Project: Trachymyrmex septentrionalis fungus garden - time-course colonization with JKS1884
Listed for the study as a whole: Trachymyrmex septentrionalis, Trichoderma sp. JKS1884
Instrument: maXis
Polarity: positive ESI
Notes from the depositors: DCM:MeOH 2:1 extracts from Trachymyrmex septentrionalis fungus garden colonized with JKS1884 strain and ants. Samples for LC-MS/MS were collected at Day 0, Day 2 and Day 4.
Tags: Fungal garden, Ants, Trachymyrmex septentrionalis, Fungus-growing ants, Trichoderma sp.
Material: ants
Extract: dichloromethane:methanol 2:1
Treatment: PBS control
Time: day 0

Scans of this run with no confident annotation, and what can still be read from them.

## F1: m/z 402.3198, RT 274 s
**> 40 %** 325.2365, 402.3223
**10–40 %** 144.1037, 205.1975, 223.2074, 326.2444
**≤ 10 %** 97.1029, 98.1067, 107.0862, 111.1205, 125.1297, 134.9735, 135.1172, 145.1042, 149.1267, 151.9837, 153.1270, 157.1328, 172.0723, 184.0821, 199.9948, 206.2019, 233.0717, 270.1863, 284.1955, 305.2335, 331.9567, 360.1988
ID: Ion formula C22H44NO5+; adduct and structure open.

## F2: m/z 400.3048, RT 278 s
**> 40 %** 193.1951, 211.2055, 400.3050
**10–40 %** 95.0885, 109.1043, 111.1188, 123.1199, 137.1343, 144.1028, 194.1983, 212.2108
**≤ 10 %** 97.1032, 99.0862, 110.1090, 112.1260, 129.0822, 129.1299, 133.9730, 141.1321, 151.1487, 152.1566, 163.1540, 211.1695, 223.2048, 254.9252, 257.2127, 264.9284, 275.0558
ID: Ion formula probably C22H42NO5+. Estimated probability 0.78.
Peak assignments: m/z 400.3050 C22H42NO5+ precursor | m/z 257.2127 C15H29O3+ loss of C7H13NO2 | m/z 211.2055 C14H27O+ loss of C8H15NO4 | m/z 211.1695 C13H23O2+ loss of C9H19NO3 | m/z 193.1951 C14H25+ | m/z 151.1487 C11H19+ | m/z 144.1028 C7H14NO2+ | m/z 137.1343 C10H17+

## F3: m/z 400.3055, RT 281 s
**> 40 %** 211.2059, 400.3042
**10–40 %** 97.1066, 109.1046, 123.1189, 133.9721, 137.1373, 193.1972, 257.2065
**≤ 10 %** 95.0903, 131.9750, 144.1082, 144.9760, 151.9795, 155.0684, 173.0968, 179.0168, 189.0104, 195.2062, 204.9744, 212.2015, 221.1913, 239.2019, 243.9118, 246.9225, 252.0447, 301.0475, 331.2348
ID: Tentative formulas, best first: C22H42NO5+ 0.25.

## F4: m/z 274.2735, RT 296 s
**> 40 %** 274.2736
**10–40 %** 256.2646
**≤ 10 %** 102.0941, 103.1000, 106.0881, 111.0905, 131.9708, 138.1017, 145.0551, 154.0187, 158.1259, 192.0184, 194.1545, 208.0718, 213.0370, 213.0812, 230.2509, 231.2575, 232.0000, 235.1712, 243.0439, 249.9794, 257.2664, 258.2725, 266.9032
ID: Ion formula C16H36NO2+; adduct and structure open. A better scan would help confirm this. Estimated probability 0.96.
Peak assignments: m/z 274.2736 C16H36NO2+ precursor | m/z 256.2646 C16H34NO+ loss of H2O
Structure candidates, most likely first: Lauryldiethanolamine, CCCCCCCCCCCCN(CCO)CCO as [M+H]+ (9%) | Palmitic acid, CCCCCCCCCCCCCCCC(=O)O as [M+NH4]+ (6%) | something else (85%)

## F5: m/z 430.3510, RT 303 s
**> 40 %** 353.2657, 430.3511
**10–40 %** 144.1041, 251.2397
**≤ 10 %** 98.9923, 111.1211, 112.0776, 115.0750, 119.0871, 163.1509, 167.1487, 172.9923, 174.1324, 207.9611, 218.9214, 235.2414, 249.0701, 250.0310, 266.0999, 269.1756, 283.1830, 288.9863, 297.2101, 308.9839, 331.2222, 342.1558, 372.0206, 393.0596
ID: Fragments with one fitting formula: 119.0871 C9H11+.

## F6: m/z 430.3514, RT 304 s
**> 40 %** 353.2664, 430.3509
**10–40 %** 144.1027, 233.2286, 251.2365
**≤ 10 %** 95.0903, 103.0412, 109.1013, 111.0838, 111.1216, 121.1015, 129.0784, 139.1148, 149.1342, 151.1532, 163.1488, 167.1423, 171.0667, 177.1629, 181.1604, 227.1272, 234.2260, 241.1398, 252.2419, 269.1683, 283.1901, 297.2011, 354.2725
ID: Fragments with one fitting formula: 163.1488 C12H19+, 149.1342 C11H17+, 121.1015 C9H13+, 109.1013 C8H13+.

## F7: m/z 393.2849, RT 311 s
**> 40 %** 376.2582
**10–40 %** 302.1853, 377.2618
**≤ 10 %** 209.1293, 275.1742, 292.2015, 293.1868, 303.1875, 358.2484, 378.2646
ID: Ion formula C21H37N4O3+; adduct and structure open. This ion alone may not settle the call.

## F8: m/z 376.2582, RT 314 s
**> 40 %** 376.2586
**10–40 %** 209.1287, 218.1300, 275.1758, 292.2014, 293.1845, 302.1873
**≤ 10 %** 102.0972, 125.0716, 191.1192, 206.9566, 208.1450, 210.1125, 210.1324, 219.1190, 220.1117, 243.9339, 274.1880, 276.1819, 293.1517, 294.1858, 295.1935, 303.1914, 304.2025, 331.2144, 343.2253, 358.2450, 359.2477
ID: Tentatively CC(C)(C)C(=O)Nc1cc(NC(=O)C(C)(C)C)cc(NC(=O)C(C)(C)C)c1 (C21H33N3O3, [M+H]+). Class: Benzene and substituted derivatives. Estimated probability 0.70.
Peak assignments: m/z 376.2586 C21H34N3O3+ precursor | m/z 304.2025 C17H26N3O2+ loss of C4H8O | m/z 302.1873 C17H24N3O2+ loss of C4H10O | m/z 275.1758 C16H23N2O2+ loss of C5H11NO | m/z 218.1300 C12H16N3O+ loss of C9H18O2 | m/z 210.1125 C11H16NO3+ loss of C10H18N2 | m/z 209.1287 C11H17N2O2+ loss of C10H17NO | m/z 208.1450 C11H18N3O+ loss of C10H16O2 | m/z 191.1192 C11H15N2O+ loss of C10H19NO2 | m/z 125.0716 C6H9N2O+
Structure candidates for C21H33N3O3 [M+H]+, most likely first: CC(C)(C)C(=O)Nc1cc(NC(=O)C(C)(C)C)cc(NC(=O)C(C)(C)C)c1 (70%) | something else (30%)

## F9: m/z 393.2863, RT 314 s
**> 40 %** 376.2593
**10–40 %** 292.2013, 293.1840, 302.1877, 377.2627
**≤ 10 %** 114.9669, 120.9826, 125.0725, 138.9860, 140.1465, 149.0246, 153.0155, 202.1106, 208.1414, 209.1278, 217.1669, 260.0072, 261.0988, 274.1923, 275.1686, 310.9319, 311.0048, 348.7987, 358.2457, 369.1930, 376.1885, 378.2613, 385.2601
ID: Ion formula probably C21H37N4O3+. This ion alone may not settle the call. Estimated probability 0.69.
Peak assignments: m/z 376.2593 C21H34N3O3+ loss of NH3 | m/z 302.1877 C19H26O3+• | m/z 274.1923 C16H24N3O+ loss of C5H13NO2 | m/z 149.0246 C8H5O3+

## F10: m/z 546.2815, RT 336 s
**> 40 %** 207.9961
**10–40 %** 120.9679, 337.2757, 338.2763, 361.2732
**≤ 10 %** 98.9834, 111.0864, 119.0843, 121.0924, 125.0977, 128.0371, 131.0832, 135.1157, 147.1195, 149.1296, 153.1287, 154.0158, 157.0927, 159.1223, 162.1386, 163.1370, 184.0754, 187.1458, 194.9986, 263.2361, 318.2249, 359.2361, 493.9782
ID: Ion formula probably C26H45NO9P+. Estimated probability 0.55.
Peak assignments: m/z 361.2732 C23H37O3+ loss of C3H8NO6P | m/z 359.2361 C19H36O4P+ loss of C7H9NO5 | m/z 337.2757 C21H37O3+ | m/z 318.2249 C23H28N+ | m/z 125.0977 C8H13O+

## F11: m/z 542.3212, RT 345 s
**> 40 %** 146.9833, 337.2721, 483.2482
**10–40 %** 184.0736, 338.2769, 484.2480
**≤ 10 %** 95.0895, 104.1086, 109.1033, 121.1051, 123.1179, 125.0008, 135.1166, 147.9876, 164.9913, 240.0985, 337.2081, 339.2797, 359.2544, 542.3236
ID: C26H50NNaO7P+; most likely C26H50NO7P as [M+Na]+. No structure assigned. Class: Glycerophospholipids. Estimated probability 0.99.
Peak assignments: m/z 542.3236 C26H50NNaO7P+ precursor | m/z 484.2480 C22H40NNaO7P+ loss of C4H10 | m/z 483.2482 C23H41NaO7P+ loss of C3H9N | m/z 337.2721 C19H38NaO3+ | m/z 146.9833 C2H5NaO4P+ | m/z 104.1086 C5H14NO+

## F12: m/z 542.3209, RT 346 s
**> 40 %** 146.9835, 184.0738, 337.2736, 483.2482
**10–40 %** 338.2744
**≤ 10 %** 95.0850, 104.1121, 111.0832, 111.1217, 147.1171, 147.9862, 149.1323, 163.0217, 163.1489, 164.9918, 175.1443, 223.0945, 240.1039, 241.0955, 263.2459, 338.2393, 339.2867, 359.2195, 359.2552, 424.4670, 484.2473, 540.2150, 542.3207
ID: C26H50NNaO7P+; most likely C26H50NO7P as [M+Na]+. No structure assigned. Class: Glycerophospholipids. Estimated probability 0.96.
Peak assignments: m/z 542.3207 C26H50NNaO7P+ precursor | m/z 484.2473 C22H40NNaO7P+ loss of C4H10 | m/z 483.2482 C23H41NaO7P+ loss of C3H9N | m/z 359.2552 C21H36NaO3+ loss of C5H14NO4P | m/z 149.1323 C11H17+ | m/z 146.9835 C2H5NaO4P+ | m/z 95.0850 C7H11+

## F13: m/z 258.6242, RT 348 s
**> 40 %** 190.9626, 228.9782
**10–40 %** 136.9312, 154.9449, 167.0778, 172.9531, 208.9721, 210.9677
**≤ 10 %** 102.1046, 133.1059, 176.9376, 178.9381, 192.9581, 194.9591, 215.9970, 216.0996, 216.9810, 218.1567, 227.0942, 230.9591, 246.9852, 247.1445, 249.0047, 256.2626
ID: Reads as inorganic or metal-containing ion. Estimated probability 0.80.

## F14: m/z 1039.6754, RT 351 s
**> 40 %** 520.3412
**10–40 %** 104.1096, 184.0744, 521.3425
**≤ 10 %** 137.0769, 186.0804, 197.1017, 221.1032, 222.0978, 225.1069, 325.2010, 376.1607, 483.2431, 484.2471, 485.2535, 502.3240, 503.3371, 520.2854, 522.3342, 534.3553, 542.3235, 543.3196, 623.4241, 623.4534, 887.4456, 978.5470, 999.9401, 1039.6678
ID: Ion formula probably C52H101N2O14P2+. Much of the strong signal is not assigned to this ion.

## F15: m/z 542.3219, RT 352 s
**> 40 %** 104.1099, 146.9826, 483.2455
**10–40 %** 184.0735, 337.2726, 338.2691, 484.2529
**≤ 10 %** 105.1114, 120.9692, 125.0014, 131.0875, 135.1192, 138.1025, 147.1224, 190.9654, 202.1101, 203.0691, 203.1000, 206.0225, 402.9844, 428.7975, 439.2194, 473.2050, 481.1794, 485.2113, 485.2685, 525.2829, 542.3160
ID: Ion formula probably C26H50NNaO7P+.

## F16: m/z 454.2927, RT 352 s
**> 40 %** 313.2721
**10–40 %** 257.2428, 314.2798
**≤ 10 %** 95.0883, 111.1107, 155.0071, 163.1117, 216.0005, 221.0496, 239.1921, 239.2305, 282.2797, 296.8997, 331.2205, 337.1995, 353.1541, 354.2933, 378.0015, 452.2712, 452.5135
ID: Ion formula C21H45NO7P+; adduct and structure open. A better scan would help confirm this.

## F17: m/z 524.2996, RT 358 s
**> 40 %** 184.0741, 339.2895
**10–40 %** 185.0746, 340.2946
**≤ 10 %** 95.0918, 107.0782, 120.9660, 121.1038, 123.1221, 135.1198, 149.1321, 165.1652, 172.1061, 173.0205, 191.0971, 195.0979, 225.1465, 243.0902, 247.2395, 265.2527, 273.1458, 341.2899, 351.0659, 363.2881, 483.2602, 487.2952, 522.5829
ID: C24H47NO9P+; most likely C24H46NO9P as [M+H]+. No structure assigned. Class: Glycerophospholipids. A better scan would help confirm this. Estimated probability 0.89.
Peak assignments: m/z 339.2895 C21H39O3+ loss of C3H8NO6P | m/z 273.1458 C10H26O6P+ | m/z 265.2527 C18H33O+ | m/z 184.0741 C5H15NO4P+ | m/z 165.1652 C12H21+

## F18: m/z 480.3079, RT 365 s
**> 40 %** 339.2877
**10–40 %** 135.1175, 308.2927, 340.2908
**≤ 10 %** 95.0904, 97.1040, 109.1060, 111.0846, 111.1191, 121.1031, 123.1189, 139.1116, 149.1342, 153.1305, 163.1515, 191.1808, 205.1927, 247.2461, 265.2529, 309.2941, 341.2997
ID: Ion formula C23H47NO7P+; adduct and structure open. A better scan would help confirm this.

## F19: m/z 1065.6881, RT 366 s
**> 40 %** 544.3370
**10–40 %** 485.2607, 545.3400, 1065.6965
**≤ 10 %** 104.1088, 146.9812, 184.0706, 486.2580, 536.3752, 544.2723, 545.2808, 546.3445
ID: Ion formula C52H104N2NaO14P2+; adduct and structure open. Much of the strong signal is not assigned to this ion.
